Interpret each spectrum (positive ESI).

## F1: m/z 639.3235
116.0682 <290>
263.1374 <999> "C14H19N2O3+"
265.1542 <324>
279.1325 <356> "C14H19N2O4+"
293.1495 <346>
295.1640 <721>
313.1743 <627>
323.1588 <572>
331.1855 <476>
470.2283 <292> "C18H36N3O11+"
ID: Likely formula C30H46N4O11 ([M+H]+, ion C30H47N4O11+). This scan alone may not settle the call. (p = 0.85). Eluted at 198 s.
Ranked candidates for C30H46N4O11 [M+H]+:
CC(C)CC(NC(=O)C(NCC(=O)C(O)C(O)C(O)CO)C(C)O)C(=O)NC(Cc1ccccc1)C(=O)N1CCCC1C(=O)O (in silico) (15%)
not listed (85%)

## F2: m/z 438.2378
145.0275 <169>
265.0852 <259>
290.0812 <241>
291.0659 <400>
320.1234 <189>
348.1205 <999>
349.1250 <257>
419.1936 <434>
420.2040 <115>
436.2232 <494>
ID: The ion is C25H32N3O4+. This scan alone may not settle the call. Much of the strong signal is not assigned to this ion. Eluted at 201 s.

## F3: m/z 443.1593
86.0954 <75> "C5H12N+"
142.0856 <231> "C7H12NO2+"
159.0579 <218> "C6H11N2OS+"
184.0955 <154> "C9H14NO3+"
243.1154 <152>
261.1263 <572> "C11H21N2O3S+"
262.1288 <105>
345.1838 <999> "C16H29N2O4S+"
346.1857 <205>
347.1827 <95>
ID: Likely formula C16H31N2O8PS ([M+H]+, ion C16H32N2O8PS+). (p = 0.88). Eluted at 210 s.
Ranked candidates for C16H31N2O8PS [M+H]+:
CCCCC(=O)SCCNC(=O)CCNC(=O)C(O)C(C)(C)COP(=O)(O)O (in silico) (13%)
CC(C)CC(=O)SCCNC(=O)CCNC(=O)C(O)C(C)(C)COP(=O)(O)O (in silico) (6%)
not listed (81%)

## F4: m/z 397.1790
148.0748 <159> "C9H10NO+"
176.1054 <179> "C11H14NO+"
188.1031 <38>
190.1236 <44> "C9H20NOS+"
191.1275 <43> "C9H19O4+"
192.1026 <41> "C8H18NO2S+"
192.1368 <149> "C12H18NO+"
216.1396 <185> "C11H22NOS+"
234.1478 <999>
235.1481 <138>
ID: Best ion formula, uncertain: C19H29N2O5S+. (p = 0.81). Eluted at 215 s.

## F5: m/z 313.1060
107.0480 <155> "C7H7O+"
207.0776 <224> "C15H11O+"
221.0934 <305> "C16H13O+"
225.0912 <599>
249.0909 <504> "C17H13O2+"
253.0853 <210> "C16H13O3+"
267.1001 <999> "C17H15O3+"
268.1057 <185>
277.0834 <171> "C18H13O3+"
295.0935 <320> "C18H15O4+"
ID: Likely formula C18H16O5 ([M+H]+, ion C18H17O5+). (p = 0.89). Eluted at 219 s.

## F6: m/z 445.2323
72.0791 <66> "C4H10N+"
137.0585 <639> "C8H9O2+"
138.0607 <51>
179.0702 <108> "C10H11O3+"
250.1423 <999> "C14H20NO3+"
251.1458 <137>
267.1690 <544> "C14H23N2O3+"
268.1713 <119>
445.2305 <55> "C24H33N2O6+ (precursor)"
ID: Tentatively JBIR-94, COc1cc(CCC(=O)NCCCCNC(=O)CCc2ccc(O)c(OC)c2)ccc1O (C24H32N2O6, [M+H]+). (p = 0.69). Eluted at 221 s.
Ranked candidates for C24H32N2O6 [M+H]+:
JBIR-94, COc1cc(CCC(=O)NCCCCNC(=O)CCc2ccc(O)c(OC)c2)ccc1O (69%)
not listed (31%)

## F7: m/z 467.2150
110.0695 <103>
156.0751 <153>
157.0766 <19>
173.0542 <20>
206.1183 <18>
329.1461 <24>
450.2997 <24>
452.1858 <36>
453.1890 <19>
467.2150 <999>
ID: Tentatively JBIR-94, COc1cc(CCC(=O)NCCCCNC(=O)CCc2ccc(O)c(OC)c2)ccc1O (C24H32N2O6, [M+Na]+). Another ion of the same compound would help confirm this. (p = 0.61). Eluted at 222 s.

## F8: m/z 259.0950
107.0470 <253> "C7H7O+"
111.0401 <103>
133.0631 <61> "C9H9O+"
139.0381 <999> "C7H7O3+"
153.0527 <129> "C8H9O3+"
205.0471 <88> "C11H9O4+"
227.0711 <74>
229.0484 <307> "C13H9O4+"
244.0719 <80>
259.0953 <219> "C15H15O4+ (precursor)"
ID: Likely formula C15H14O4 ([M+H]+, ion C15H15O4+). (p = 0.82). Eluted at 224 s.
Ranked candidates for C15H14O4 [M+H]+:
Apigeniflavan, Oc1ccc(C2CCc3c(O)cc(O)cc3O2)cc1 (8%)
3-(4-hydroxyphenyl)-3,4-dihydro-2H-1-benzopyran-6,7-diol, Oc1ccc(C2COc3cc(O)c(O)cc3C2)cc1 (5%)
not listed (87%)

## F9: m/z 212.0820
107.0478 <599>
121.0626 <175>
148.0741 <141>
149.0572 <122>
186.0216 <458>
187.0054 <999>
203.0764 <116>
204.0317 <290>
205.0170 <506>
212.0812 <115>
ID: No formula scored well. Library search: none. Eluted at 228 s.

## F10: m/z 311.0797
92.0482 <181> "C6H6N+ (*c1ccc(N)cc1)"
108.0429 <386> "C6H6NO+"
154.0595 <100> "C6H8N3O2+ (*Nc1cc(OC)nc(OC)n1)"
155.0671 <56>
156.0098 <354> "C6H6NO2S+ (*S(=O)(=O)c1ccc(N)cc1)"
156.0752 <999> "C6H10N3O2+ (*Nc1cc(OC)nc(OC)n1)"
173.0569 <81>
218.0217 <97> "C6H8N3O4S+ (*S(=O)(=O)Nc1cc(OC)nc(OC)n1)"
245.1020 <109> "C12H13N4O2+"
311.0796 <183> "C12H15N4O4S+ (precursor)"
ID: Likely Sulfadimethoxine, COc1cc(NS(=O)(=O)c2ccc(N)cc2)nc(OC)n1 (C12H14N4O4S, [M+H]+). (p = 0.79). Eluted at 229 s.
Ranked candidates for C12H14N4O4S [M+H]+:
Sulfadimethoxine, COc1cc(NS(=O)(=O)c2ccc(N)cc2)nc(OC)n1 (79%)
sulphamoprine, COc1cc(OC)nc(NS(=O)(=O)c2ccc(N)cc2)n1 (9%)
Sulfadoxine, COc1ncnc(NS(=O)(=O)c2ccc(N)cc2)c1OC (5%)
not listed (7%)

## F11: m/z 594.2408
126.0202 <310> "C2H8NO3S+"
208.0620 <301> "C7H14NO4S+"
227.1423 <186>
335.2357 <910>
336.2380 <287>
353.2471 <253>
460.2513 <661>
461.2539 <215>
478.2613 <999>
479.2648 <245>
ID: Likely formula C26H43NO10S2 ([M+H]+, ion C26H44NO10S2+). (p = 0.86). Eluted at 229 s.
Ranked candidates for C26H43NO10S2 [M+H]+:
CC(CCC(=O)NCCS(=O)(=O)O)C1CCC2C3C(=O)CC4CC(OS(=O)(=O)O)CCC4(C)C3CC(O)C12C (in silico) (4%)
CC(CCC(=O)NCCS(=O)(=O)O)C1CCC2C3C(OS(=O)(=O)O)CC4CC(=O)CCC4(C)C3CC(O)C12C (in silico) (3%)
CC(CCC(=O)NCCS(=O)(=O)O)C1CCC2C3C(O)CC4CC(=O)CCC4(C)C3CC(OS(=O)(=O)O)C12C (in silico) (3%)
not listed (90%)

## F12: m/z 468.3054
110.0698 <619> "C5H8N3+"
156.0748 <999> "C6H10N3O2+"
166.0858 <106> "C9H12NO2+"
180.1018 <75> "C10H14NO2+"
345.1804 <459>
346.1824 <92>
465.1972 <202>
466.2062 <78>
466.2912 <376>
468.3056 <473> "C24H42N3O6+ (precursor)"
ID: Best ion formula, uncertain: C24H42N3O6+. This scan alone may not settle the call. (p = 0.86). Eluted at 234 s.

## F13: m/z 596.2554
126.0204 <150> "C2H8NO3S+"
208.0625 <114> "C7H14NO4S+"
227.1414 <129> "C16H19O+"
319.2413 <176>
337.2519 <503>
338.2556 <132>
462.2661 <999>
463.2694 <307>
464.2674 <75> "C22H42NO7S+"
480.2763 <78>
ID: Tentatively 3-Sulfocholyltaurine, CC(CCC(=O)NCCS(=O)(=O)O)C1CCC2C3C(O)CC4CC(OS(=O)(=O)O)CCC4(C)C3CC(O)C12C or a related isomer (C26H45NO10S2, [M+H]+). Class: Steroids and steroid derivatives. (p = 0.53). Eluted at 236 s.
Ranked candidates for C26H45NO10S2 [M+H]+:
3-Sulfocholyltaurine, CC(CCC(=O)NCCS(=O)(=O)O)C1CCC2C3C(O)CC4CC(OS(=O)(=O)O)CCC4(C)C3CC(O)C12C (40%)
CC(CCC(=O)NCCS(=O)(=O)O)C1CCC2C3C(OS(=O)(=O)O)CC4CC(O)CCC4(C)C3CC(O)C12C (13%)
CC(CCC(=O)NCCS(=O)(=O)O)C1CCC2C3C(OS(=O)(=O)O)C(O)C4CC(O)CCC4(C)C3CCC12C (6%)
not listed (41%)

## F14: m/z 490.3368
81.0698 <61> "C6H9+"
85.0267 <150> "C4H5O2+"
109.1009 <75> "C8H13+"
121.0992 <81> "C9H13+"
144.1005 <101> "C7H14NO2+"
173.1310 <60> "C13H17+"
265.2144 <131> "C17H29O2+"
275.2000 <168>
293.2107 <240>
490.3360 <999> "C25H48NO8+ (precursor)"
ID: Best ion formula, uncertain: C25H48NO8+. (p = 0.67). Eluted at 242 s.

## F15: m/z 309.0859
180.0796 <52> "C13H10N+"
205.0756 <63> "C14H9N2+"
206.0824 <254>
207.0889 <86> "C14H11N2+"
235.0846 <81> "C15H11N2O+"
263.0799 <999> "C16H11N2O2+"
264.0840 <157>
281.0930 <44>
291.0741 <35>
309.0848 <33> "C17H13N2O4+ (precursor)"
ID: Likely Flazin, O=C(O)c1cc2c([nH]c3ccccc32)c(-c2ccc(CO)o2)n1 (C17H12N2O4, [M+H]+). (p = 0.81). Eluted at 243 s.
Ranked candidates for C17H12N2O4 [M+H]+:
Flazin, O=C(O)c1cc2c([nH]c3ccccc32)c(-c2ccc(CO)o2)n1 (81%)
not listed (19%)

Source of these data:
Species: Mus musculus
Mass spectrometer: maXis
Run details: treatment: Salmonella infection; material: feces; time: day 15; sex: male; method: C18 reverse phase, positive ESI, Bruker maXis Impact; extract: 50% methanol; health: healthy
Dataset: SEED - Mouse Fecal Samples
MassIVE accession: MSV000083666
